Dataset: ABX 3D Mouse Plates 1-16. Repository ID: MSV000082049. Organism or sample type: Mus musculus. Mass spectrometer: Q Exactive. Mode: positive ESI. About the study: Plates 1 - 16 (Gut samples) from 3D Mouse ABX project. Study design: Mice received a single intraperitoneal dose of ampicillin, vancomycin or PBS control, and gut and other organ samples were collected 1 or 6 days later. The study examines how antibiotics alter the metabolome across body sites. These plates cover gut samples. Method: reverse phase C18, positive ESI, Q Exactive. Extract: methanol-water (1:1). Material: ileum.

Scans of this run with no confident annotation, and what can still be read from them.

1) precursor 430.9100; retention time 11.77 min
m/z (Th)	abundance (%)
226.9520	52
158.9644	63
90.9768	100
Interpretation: Likely inorganic or metal-containing ion. (p = 0.80)

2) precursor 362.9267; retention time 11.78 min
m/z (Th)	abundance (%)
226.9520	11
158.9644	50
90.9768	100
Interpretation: Reads as salt cluster ion (C5H5O10Na6+). (p = 0.94)

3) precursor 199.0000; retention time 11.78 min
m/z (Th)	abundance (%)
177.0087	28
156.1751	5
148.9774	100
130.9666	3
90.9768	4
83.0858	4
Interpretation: Likely inorganic or metal-containing ion. This scan alone may not settle the call. (p = 0.78)

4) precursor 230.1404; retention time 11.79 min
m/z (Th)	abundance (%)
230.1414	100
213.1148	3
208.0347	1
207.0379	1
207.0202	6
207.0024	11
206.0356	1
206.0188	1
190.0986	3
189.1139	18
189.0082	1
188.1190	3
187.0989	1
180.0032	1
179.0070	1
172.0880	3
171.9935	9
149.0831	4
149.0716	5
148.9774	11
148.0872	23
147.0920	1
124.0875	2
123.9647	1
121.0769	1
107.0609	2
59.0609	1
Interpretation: Ion formula C12H16N5+; adduct and structure open. This scan alone may not settle the call. (p = 0.98).
Fragment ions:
  m/z 230.1414 C12H16N5+ precursor
  m/z 213.1148 C12H13N4+ (NH3 lost)
  m/z 189.1139 C10H13N4+ (C2H3N lost)
  m/z 188.1190 C11H14N3+ (CH2N2 lost)
  m/z 172.0880 C10H10N3+ (C2H6N2 lost)
  m/z 149.0831 C7H9N4+ (C5H7N lost)
  m/z 148.0872 C8H10N3+ (C4H6N2 lost)
  m/z 147.0920 C9H11N2+ (C3H5N3 lost)
  m/z 124.0875 C6H10N3+
  m/z 107.0609 C6H7N2+

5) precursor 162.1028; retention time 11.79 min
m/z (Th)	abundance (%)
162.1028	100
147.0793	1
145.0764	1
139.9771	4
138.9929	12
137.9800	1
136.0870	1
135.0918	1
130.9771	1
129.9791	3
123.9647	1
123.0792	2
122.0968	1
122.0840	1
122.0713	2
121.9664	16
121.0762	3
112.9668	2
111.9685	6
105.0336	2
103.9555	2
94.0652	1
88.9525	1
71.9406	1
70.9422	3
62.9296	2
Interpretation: Ion formula C9H12N3+; adduct and structure open. This scan alone may not settle the call.

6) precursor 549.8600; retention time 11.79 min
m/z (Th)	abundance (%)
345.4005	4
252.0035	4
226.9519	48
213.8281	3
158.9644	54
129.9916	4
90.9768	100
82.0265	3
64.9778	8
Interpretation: Likely inorganic or metal-containing ion. (p = 0.80)

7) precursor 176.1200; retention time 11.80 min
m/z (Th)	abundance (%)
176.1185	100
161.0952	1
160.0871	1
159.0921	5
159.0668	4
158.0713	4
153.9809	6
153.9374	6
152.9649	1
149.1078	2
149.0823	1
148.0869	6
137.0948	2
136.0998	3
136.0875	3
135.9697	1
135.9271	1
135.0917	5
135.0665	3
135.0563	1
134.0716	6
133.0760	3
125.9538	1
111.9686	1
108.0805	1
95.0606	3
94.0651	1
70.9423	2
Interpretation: Ion formula probably C10H14N3+. (p = 0.86).
Fragment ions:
  m/z 176.1185 C10H14N3+ precursor
  m/z 160.0871 C9H10N3+ (CH4 lost)
  m/z 159.0921 C10H11N2+ (NH3 lost)
  m/z 149.1078 C9H13N2+ (HCN lost)
  m/z 148.0869 C8H10N3+ (C2H4 lost)
  m/z 137.0948 C7H11N3+•
  m/z 136.0998 C8H12N2+•
  m/z 136.0875 C7H10N3+ (C3H4 lost)
  m/z 135.0917 C8H11N2+ (C2H3N lost)
  m/z 134.0716 C7H8N3+ (C3H6 lost)
  m/z 133.0760 C8H9N2+ (C2H5N lost)
  m/z 108.0805 C7H10N+ (C3H4N2 lost)
  m/z 95.0606 C5H7N2+ (C5H7N lost)
  m/z 94.0651 C6H8N+ (C4H6N2 lost)

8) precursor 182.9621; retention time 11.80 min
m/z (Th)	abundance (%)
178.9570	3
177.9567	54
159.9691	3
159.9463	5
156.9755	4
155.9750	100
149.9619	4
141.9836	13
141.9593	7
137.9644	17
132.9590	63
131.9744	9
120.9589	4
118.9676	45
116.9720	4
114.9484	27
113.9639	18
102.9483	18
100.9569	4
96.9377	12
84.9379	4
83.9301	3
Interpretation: Likely inorganic or metal-containing ion. (p = 0.80)

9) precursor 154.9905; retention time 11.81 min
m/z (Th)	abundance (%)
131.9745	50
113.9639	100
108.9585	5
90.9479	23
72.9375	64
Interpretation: Likely inorganic or metal-containing ion. (p = 0.80)

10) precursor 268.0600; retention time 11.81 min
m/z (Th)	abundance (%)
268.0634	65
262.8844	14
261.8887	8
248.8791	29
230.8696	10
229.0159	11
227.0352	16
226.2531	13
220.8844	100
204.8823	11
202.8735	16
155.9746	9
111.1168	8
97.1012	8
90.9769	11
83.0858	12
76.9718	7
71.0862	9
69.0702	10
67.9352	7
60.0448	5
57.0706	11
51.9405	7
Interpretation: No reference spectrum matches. No confident formula. Small ions: 83.0858 C6H11+, 71.0862 C5H11+, 69.0702 C5H9+, 57.0706 C4H9+.

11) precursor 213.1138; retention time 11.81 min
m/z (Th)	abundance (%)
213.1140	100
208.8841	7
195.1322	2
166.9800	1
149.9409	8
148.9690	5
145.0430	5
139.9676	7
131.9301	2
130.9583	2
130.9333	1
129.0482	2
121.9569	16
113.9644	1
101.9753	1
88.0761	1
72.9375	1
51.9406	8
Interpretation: Likely inorganic or metal-containing ion. This scan alone may not settle the call. (p = 0.78)

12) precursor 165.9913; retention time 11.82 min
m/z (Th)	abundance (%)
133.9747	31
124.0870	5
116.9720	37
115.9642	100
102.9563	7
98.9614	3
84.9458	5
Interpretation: Likely inorganic or metal-containing ion. (p = 0.80)

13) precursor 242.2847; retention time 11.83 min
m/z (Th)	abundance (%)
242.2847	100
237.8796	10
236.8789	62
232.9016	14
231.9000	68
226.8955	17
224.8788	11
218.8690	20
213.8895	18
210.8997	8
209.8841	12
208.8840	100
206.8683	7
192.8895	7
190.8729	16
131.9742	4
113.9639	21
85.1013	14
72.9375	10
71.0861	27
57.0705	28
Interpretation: Ion formula probably C16H36N+. Much of the strong signal is not assigned to this ion.

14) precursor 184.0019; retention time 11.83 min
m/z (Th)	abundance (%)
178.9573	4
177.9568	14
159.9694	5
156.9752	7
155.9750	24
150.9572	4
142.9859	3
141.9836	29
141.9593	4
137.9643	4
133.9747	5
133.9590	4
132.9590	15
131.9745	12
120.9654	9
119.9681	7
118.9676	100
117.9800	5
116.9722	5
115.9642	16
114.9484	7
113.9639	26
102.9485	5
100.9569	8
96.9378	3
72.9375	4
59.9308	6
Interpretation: Likely inorganic or metal-containing ion. (p = 0.80)

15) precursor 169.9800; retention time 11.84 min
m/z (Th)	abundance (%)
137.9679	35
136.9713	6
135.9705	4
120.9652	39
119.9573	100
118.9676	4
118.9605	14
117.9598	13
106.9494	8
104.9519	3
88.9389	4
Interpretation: Likely inorganic or metal-containing ion. (p = 0.80)

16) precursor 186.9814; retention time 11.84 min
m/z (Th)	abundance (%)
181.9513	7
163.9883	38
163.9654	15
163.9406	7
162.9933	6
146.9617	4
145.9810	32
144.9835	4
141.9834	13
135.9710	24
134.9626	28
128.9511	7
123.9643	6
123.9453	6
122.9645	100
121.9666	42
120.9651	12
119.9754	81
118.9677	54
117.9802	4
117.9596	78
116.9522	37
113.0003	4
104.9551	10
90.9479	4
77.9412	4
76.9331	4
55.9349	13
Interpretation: Likely inorganic or metal-containing ion. (p = 0.80)

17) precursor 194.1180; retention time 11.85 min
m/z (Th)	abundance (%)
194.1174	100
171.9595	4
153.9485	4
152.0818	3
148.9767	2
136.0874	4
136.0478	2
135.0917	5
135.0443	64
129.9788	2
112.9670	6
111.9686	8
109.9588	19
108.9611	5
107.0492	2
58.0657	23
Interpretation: Ion formula probably C11H16NO2+. (p = 0.88).
Candidates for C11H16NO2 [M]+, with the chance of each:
  (4-carboxyphenyl)methyl-trimethylazanium, C[N+](C)(C)Cc1ccc(C(=O)O)cc1, p=0.26
  (3-carboxyphenyl)methyl-trimethylazanium, C[N+](C)(C)Cc1cccc(C(=O)O)c1, p=0.03
  something else, p=0.71
Fragment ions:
  m/z 194.1174 C11H16NO2+ precursor
  m/z 135.0443 C8H7O2+ (C3H9N lost)
  m/z 58.0657 C3H8N+

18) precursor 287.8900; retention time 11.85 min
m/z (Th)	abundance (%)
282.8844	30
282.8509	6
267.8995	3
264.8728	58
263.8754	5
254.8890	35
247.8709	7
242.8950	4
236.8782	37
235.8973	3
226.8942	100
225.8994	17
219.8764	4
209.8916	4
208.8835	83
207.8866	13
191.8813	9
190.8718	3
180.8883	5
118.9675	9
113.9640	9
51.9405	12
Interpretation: Likely inorganic or metal-containing ion. (p = 0.80)

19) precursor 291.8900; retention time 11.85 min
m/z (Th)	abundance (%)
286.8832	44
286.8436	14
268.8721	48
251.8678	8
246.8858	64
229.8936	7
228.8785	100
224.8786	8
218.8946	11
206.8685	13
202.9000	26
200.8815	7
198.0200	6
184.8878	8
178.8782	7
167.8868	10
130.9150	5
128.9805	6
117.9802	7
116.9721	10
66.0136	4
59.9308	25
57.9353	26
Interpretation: Likely inorganic or metal-containing ion. (p = 0.80)
